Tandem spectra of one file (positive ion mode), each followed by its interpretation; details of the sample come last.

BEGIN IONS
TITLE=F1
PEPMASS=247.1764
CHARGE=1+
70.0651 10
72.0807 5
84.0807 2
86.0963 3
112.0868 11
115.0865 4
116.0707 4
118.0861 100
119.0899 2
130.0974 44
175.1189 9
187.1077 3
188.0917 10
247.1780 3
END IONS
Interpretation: Ion formula probably C10H23N4O3+. Another ion of the same compound would help confirm this. Estimated probability 0.52. It comes off at 21 s.

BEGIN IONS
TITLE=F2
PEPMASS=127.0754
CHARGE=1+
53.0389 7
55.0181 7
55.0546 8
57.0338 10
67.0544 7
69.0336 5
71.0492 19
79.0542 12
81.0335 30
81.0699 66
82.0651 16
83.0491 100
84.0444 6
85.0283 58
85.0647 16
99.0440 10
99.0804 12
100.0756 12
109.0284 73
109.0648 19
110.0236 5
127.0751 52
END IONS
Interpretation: Neutral losses: H2O to 109.0648, C3H6 to 85.0283, CH2O2 to 81.0699, C2H6O to 81.0335. Likely formula C7H10O2 ([M+H]+, ion C7H11O2+). Estimated probability 0.80. It comes off at 29 s.

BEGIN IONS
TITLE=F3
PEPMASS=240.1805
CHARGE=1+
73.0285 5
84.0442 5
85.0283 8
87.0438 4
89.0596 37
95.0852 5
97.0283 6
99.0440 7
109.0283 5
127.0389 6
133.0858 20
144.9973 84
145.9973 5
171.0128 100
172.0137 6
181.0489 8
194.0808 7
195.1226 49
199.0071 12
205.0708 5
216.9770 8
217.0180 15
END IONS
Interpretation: Neutral losses: C2H7N to 195.1226. Likely formula C10H22O5 ([M+NH4]+, ion C10H26NO5+). Much of the strong signal is not assigned to this ion. It comes off at 23 s.

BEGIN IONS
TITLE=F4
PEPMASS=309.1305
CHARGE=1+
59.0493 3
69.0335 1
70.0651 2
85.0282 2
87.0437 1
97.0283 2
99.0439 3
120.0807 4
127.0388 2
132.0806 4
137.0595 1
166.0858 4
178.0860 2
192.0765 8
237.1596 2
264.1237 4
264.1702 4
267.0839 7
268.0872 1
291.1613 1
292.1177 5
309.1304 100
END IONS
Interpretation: Neutral losses: C3H6 to 267.0839. Ion formula probably C12H17N6O4+. Another ion of the same compound would help confirm this. Estimated probability 0.50. It comes off at 29 s.

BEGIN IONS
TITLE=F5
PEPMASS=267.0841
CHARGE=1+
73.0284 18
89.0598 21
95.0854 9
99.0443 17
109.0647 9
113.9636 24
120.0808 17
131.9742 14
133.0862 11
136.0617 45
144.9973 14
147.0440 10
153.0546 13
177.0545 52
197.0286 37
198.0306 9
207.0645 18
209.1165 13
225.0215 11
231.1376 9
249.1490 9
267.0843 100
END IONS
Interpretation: Fragments with one fitting formula: 136.0617 C5H6N5+, 89.0598 C4H9O2+, 73.0284 C3H5O2+. No formula scored well. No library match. It comes off at 29 s.

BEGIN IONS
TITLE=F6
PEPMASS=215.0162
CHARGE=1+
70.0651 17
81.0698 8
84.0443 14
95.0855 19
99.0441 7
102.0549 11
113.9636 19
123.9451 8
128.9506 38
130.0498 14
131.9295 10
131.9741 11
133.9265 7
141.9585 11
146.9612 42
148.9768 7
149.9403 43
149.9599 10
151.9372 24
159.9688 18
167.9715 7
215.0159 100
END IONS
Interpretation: Reads as inorganic or metal-containing ion. Estimated probability 0.80. It comes off at 22 s.

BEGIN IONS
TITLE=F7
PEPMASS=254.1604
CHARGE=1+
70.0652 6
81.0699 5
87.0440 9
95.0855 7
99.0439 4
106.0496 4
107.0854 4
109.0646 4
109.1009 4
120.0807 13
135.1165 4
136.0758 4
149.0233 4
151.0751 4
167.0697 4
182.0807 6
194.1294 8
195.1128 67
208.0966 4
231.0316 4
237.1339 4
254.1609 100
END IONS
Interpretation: Ion formula C10H24NO6+; adduct and structure open. A better scan would help confirm this. It comes off at 29 s.

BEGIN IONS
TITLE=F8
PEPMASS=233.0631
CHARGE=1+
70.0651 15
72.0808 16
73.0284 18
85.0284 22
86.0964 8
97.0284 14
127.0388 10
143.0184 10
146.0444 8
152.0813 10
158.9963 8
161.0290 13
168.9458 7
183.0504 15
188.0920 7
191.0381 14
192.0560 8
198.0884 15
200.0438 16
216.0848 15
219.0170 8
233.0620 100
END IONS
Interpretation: Fragments with one fitting formula: 97.0284 C5H5O2+, 73.0284 C3H5O2+, 70.0651 C4H8N+. No formula scored well. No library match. It comes off at 20 s.

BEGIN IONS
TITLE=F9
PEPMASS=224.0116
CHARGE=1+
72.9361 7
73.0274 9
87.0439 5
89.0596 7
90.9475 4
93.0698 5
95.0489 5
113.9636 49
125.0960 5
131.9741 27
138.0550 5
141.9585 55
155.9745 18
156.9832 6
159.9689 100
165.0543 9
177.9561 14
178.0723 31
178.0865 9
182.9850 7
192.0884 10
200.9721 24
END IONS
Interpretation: Reads as iron adduct ion (FeC7H10N3O2+). Estimated probability 0.86. It comes off at 28 s.

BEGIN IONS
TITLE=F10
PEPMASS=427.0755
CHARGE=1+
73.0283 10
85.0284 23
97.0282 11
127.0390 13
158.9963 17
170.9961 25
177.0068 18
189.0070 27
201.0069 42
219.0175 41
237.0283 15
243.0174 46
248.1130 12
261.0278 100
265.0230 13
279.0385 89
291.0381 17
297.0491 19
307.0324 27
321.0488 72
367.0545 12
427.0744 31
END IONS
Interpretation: Neutral losses: C2H4O2 to 367.0545, C6H10O5 to 265.0230. Fragments with one fitting formula: 127.0390 C6H7O3+, 97.0282 C5H5O2+, 85.0284 C4H5O2+. No formula scored well. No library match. It comes off at 19 s.

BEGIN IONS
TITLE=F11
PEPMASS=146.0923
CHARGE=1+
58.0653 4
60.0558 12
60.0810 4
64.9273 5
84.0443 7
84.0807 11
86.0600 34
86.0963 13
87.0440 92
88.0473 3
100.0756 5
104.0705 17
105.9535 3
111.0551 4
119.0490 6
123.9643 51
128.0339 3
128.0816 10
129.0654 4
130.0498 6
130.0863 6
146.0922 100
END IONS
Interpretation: Neutral losses: H2O to 128.0816. Tentatively 4-guanidinobutanoic acid, NC(N)=NCCCC(=O)O (C5H11N3O2, [M+H]+). Class: Carboxylic acids and derivatives. Estimated probability 0.56. It comes off at 22 s.
Candidates for C5H11N3O2 [M+H]+, with the chance of each: 4-guanidinobutanoic acid, NC(N)=NCCCC(=O)O, p=0.56; 4-(hydrazinylmethylideneamino)butanoic acid, NN=CNCCCC(=O)O, p=0.07; other, p=0.37

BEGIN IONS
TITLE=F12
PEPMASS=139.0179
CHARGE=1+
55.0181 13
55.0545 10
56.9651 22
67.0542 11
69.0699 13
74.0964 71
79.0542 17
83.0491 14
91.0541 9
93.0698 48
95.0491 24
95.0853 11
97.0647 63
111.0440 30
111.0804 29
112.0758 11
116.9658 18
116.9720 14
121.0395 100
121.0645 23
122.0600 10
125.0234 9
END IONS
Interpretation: Fragments with one fitting formula: 55.0545 C4H7+. No formula scored well. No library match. It comes off at 30 s.

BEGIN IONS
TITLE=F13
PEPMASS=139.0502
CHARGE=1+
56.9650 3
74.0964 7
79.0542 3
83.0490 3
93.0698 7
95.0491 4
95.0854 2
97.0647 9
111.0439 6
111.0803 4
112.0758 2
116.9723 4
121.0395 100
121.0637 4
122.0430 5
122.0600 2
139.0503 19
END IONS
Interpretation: Neutral losses: H2O to 121.0395. Tentatively Urocanic acid, O=C(O)C=Cc1cnc[nH]1 (C6H6N2O2, [M+H]+). Estimated probability 0.63. It comes off at 27 s.
Candidates for C6H6N2O2 [M+H]+, with the chance of each: Urocanic acid, O=C(O)C=Cc1cnc[nH]1, p=0.63; other, p=0.37

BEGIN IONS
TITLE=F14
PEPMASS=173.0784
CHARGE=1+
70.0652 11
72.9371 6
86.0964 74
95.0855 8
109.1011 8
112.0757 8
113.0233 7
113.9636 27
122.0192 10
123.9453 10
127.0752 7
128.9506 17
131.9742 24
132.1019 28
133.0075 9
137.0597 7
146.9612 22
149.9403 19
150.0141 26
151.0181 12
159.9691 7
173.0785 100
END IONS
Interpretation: Fragments with one fitting formula: 113.0233 C5H5O3+, 70.0652 C4H8N+. No formula scored well. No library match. It comes off at 25 s.

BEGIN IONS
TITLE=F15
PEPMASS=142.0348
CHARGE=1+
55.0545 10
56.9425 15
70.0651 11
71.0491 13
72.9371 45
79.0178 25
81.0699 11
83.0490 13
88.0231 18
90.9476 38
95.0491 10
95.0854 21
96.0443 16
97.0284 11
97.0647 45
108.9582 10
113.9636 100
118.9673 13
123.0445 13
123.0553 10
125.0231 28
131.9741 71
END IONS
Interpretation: No formula scored well. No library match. It comes off at 21 s.

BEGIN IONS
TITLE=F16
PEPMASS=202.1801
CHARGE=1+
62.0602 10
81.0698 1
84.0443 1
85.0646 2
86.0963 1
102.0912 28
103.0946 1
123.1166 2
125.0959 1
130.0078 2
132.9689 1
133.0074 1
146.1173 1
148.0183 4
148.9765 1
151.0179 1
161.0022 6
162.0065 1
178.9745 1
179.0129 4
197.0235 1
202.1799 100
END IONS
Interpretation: Tentatively 4-Hydroxy-1-(2-hydroxyethyl)-2,2,6,6-tetramethylpiperidine, CC1(C)CC(O)CC(C)(C)N1CCO or a related isomer (C11H23NO2, [M+H]+). Estimated probability 0.61. It comes off at 23 s.
Candidates for C11H23NO2 [M+H]+, with the chance of each: 4-Hydroxy-1-(2-hydroxyethyl)-2,2,6,6-tetramethylpiperidine, CC1(C)CC(O)CC(C)(C)N1CCO, p=0.37; 1-hydroxy-2,2,6-trimethyl-6-propylpiperidin-4-ol, CCCC1(C)CC(O)CC(C)(C)N1O, p=0.06; 1-(2-hydroxyethyl)-2,2,5,5-tetramethylpiperidin-4-ol, CC1(C)CN(CCO)C(C)(C)CC1O, p=0.05; other, p=0.52

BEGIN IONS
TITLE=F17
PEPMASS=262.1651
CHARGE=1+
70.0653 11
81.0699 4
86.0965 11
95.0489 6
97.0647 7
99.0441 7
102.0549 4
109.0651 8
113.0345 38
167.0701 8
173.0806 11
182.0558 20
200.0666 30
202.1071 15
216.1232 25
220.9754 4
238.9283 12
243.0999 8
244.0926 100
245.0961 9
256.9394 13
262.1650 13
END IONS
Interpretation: Neutral losses: C2H6O to 216.1232. Ion formula probably C12H24NO5+. A better scan would help confirm this. It comes off at 30 s.

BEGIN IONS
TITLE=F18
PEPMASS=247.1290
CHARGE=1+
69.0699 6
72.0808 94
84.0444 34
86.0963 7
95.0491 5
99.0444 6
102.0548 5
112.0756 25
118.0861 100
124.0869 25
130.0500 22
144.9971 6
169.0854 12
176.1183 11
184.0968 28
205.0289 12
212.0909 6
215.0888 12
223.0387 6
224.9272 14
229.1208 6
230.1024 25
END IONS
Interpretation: Neutral losses: NH3 to 230.1024, C5H7NO3 to 118.0861. Tentatively gamma-glutamylvaline, CC(C)C(NC(=O)CCC(N)C(=O)O)C(=O)O (C10H18N2O5, [M+H]+). Class: Carboxylic acids and derivatives. Estimated probability 0.66. It comes off at 30 s.
Candidates for C10H18N2O5 [M+H]+, with the chance of each: gamma-glutamylvaline, CC(C)C(NC(=O)CCC(N)C(=O)O)C(=O)O, p=0.66; 2-amino-5-[[(1S)-1-carboxybutyl]amino]-5-oxopentanoic acid, CCCC(NC(=O)CCC(N)C(=O)O)C(=O)O, p=0.04; other, p=0.30

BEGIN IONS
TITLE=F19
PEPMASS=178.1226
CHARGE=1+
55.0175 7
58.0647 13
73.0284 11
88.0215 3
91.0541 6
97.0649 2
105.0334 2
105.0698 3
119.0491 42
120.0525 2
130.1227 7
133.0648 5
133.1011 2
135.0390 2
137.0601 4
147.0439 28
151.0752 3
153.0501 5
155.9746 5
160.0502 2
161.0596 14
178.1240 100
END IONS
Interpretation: Neutral losses: C2H7N to 133.0648, C3H9N to 119.0491. Fragments with one fitting formula: 91.0541 C7H7+, 58.0647 C3H8N+, 55.0175 C3H3O+. No formula scored well. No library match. It comes off at 30 s.

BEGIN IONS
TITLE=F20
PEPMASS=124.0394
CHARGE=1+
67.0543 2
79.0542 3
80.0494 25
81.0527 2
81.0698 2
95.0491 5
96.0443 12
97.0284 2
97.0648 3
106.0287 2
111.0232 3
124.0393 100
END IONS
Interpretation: Neutral losses: HCN to 97.0284, CO to 96.0443, CO2 to 80.0494. Tentatively nicotinic acid, O=C(O)c1cccnc1 (C6H5NO2, [M+H]+). Estimated probability 0.69. It comes off at 20 s.
Candidates for C6H5NO2 [M+H]+, with the chance of each: nicotinic acid, O=C(O)c1cccnc1, p=0.69; Isonicotinic acid, O=C(O)c1ccncc1, p=0.07; other, p=0.24

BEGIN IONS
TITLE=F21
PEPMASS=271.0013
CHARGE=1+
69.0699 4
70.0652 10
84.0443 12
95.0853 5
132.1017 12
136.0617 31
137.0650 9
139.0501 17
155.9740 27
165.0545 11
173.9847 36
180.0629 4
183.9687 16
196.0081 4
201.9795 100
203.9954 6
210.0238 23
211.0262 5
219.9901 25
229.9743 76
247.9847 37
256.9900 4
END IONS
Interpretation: Fragments with one fitting formula: 70.0652 C4H8N+. No formula scored well. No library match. It comes off at 24 s.

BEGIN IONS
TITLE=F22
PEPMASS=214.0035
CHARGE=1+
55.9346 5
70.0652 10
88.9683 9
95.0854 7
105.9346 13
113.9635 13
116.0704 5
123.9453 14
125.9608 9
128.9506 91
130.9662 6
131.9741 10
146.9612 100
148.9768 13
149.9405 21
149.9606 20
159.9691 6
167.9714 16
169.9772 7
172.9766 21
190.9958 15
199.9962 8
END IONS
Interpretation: Reads as inorganic or metal-containing ion. Estimated probability 0.80. It comes off at 26 s.

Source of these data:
Source given for the study: built environment
Mass spectrometer: Q Exactive
Surface location: WomensRestroom_DoorHandle
Material: metal surface swab
Extract: 50% ethanol
Method: C18 positive ESI Q Exactive Plus
Setting: office building
Dataset: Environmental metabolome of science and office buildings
